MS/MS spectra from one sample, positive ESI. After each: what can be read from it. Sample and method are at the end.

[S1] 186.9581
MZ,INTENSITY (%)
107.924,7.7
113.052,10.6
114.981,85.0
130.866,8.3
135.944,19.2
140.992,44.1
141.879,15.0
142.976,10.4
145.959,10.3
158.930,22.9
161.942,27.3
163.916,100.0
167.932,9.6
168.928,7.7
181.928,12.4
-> Reads as inorganic or metal-containing ion. Confidence 0.65. Eluted at 19.2 min.

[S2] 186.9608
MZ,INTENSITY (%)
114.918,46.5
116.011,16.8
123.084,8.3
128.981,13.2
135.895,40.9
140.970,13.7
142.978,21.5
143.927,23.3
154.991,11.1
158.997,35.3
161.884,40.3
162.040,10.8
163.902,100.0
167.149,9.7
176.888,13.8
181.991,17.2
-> Reads as inorganic or metal-containing ion. Confidence 0.65. Eluted at 19.3 min.

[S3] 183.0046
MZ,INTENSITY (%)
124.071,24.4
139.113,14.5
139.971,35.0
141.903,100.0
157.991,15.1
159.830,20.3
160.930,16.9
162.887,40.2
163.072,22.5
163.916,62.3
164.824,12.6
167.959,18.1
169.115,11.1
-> Reads as inorganic or metal-containing ion. Confidence 0.65. Eluted at 19.0 min.

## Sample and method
Source: Fungi
Mass spectrometer: amaZon X
Preparation in this study: Crude extracts of fungal strains in pure culture analysed by UPLC-ESI-MS/MS on an amaZon X ion trap.
Material: crude extract of pure fungal culture
Method: UPLC-ESI-MS/MS, amaZon X
Setting: root endosphere isolate
Project: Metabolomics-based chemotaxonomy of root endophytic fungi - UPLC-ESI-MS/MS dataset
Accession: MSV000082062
